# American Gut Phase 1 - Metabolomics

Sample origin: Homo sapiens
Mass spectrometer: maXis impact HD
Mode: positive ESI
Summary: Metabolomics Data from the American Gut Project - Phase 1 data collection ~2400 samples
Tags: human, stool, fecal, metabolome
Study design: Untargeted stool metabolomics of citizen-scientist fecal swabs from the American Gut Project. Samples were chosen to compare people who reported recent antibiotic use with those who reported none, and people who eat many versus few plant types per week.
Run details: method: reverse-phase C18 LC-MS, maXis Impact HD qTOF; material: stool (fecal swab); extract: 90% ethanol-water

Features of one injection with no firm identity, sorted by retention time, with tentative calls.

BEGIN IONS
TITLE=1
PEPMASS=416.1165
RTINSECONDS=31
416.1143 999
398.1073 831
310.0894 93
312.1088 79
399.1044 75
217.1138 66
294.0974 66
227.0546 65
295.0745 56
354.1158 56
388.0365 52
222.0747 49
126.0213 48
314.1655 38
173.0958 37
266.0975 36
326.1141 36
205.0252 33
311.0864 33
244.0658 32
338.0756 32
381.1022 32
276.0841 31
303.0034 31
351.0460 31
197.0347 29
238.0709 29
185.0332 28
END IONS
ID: Ion formula C15H23NNaO11+; adduct and structure open. Another ion of the same compound would help confirm this.

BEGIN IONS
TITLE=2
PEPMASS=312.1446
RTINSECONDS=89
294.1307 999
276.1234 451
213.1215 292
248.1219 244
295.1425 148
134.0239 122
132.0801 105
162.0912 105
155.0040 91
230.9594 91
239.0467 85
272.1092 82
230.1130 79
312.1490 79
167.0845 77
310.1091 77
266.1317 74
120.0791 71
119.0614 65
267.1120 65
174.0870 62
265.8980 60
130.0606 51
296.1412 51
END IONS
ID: Losses from the precursor: 2 H2O to 276.1234, C6H12O6 to 132.0801. Fragments with one fitting formula: 132.0801 C9H10N+, 120.0791 C8H10N+.

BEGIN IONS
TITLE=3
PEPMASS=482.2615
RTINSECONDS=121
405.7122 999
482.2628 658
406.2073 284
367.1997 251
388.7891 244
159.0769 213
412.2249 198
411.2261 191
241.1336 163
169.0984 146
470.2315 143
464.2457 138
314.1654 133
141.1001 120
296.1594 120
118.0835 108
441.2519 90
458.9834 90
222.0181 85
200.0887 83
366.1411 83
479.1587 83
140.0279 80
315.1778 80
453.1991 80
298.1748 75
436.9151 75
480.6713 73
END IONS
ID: Not annotated.

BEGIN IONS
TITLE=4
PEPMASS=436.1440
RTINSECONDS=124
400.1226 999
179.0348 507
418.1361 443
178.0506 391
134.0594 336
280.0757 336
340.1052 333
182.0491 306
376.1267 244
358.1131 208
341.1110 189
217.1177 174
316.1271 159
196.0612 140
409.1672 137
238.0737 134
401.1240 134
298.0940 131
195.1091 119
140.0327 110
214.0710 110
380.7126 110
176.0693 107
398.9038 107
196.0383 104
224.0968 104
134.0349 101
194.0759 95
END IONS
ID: Losses from the precursor: 2 H2O to 400.1226. Fragments with one fitting formula: 140.0327 C6H6NO3+.

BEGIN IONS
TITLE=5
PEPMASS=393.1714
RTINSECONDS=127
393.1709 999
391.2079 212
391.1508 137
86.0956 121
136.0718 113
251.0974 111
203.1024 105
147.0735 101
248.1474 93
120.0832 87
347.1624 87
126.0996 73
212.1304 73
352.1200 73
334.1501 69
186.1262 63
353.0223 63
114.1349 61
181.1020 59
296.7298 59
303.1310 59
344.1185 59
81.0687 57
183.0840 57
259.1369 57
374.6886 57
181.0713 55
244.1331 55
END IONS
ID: Losses from the precursor: CH2O2 to 347.1624. Fragments with one fitting formula: 86.0956 C5H12N+, 81.0687 C6H9+.

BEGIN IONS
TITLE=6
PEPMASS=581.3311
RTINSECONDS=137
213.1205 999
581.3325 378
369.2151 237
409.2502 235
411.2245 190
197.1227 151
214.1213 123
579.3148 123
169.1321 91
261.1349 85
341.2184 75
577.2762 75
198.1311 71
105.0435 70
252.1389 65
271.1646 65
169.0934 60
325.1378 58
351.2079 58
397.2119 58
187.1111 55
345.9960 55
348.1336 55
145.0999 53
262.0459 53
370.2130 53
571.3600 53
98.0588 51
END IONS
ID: Fragments with one fitting formula: 145.0999 C11H13+, 105.0435 C6H5N2+.

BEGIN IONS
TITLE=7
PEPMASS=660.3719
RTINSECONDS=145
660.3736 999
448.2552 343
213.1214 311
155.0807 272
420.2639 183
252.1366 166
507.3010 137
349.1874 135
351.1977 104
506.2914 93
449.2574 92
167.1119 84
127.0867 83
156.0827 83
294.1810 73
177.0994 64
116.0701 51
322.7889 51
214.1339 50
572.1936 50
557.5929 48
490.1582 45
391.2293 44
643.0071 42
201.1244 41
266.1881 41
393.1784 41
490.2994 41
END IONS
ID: Fragments with one fitting formula: 127.0867 C6H11N2O+, 116.0701 C5H10NO2+.

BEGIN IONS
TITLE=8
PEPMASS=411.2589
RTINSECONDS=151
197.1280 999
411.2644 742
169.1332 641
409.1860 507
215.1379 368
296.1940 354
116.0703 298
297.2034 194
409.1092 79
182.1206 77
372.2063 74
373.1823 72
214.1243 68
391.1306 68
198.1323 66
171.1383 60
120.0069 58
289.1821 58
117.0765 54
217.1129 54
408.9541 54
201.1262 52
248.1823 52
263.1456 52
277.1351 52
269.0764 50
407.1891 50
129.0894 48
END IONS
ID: Fragments with one fitting formula: 169.1332 C9H17N2O+, 116.0703 C5H10NO2+.

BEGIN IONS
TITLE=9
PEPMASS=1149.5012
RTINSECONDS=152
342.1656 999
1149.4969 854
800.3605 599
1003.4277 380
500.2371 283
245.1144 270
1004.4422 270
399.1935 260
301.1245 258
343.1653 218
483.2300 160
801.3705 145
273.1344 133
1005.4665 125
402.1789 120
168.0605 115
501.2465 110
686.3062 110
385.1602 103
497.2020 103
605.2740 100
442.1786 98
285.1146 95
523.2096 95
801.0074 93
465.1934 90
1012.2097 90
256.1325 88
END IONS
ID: Ion formula probably C49H73N12O20+. (p = 0.61).
Annotated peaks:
1149.4969 C49H73N12O20+ (precursor)
256.1325 C16H18NO2+

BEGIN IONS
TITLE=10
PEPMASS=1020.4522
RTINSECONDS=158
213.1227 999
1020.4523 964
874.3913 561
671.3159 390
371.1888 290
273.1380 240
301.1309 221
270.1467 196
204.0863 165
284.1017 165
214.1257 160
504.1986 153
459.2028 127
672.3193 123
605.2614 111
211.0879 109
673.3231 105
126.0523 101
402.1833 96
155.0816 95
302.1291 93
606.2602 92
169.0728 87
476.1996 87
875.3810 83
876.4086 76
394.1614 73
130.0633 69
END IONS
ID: Ion formula probably C45H66N9O18+. (p = 0.52).
Annotated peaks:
1020.4523 C45H66N9O18+ (precursor)
301.1309 C20H17N2O+
284.1017 C15H14N3O3+
270.1467 C17H20NO2+
213.1227 C10H17N2O3+
130.0633 C9H8N+

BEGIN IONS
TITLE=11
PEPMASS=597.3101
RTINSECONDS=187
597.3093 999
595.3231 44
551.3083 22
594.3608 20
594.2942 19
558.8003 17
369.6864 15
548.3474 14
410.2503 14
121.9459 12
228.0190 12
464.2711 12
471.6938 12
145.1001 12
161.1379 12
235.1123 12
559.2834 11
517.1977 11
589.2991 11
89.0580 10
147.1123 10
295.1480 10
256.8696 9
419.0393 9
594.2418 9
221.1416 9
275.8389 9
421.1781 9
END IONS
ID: Fragments with one fitting formula: 161.1379 C6H17N4O+, 145.1001 C11H13+, 89.0580 C4H9O2+.

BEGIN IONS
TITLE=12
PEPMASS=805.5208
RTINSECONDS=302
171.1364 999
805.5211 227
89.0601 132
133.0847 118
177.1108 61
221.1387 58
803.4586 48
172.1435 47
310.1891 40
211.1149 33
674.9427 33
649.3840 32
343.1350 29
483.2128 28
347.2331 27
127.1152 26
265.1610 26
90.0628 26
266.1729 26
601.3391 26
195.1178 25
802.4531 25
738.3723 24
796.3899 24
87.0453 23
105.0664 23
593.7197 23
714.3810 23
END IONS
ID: C38H77O17+; most likely C38H76O17 as [M+H]+. No structure assigned. (p = 0.73).
Annotated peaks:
171.1364 C10H19O2+
133.0847 C6H13O3+
89.0601 C4H9O2+
Ranked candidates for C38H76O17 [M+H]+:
0.47 CCCCCCCC(=O)OCCOCCOCCOCCOCCOCCOCCOCCOCCOCCOCCOCCOCCOCCOCCO
0.13 CCCCC(CC)C(=O)OCCOCCOCCOCCOCCOCCOCCOCCOCCOCCOCCOCCOCCOCCOCCO
0.40 not listed
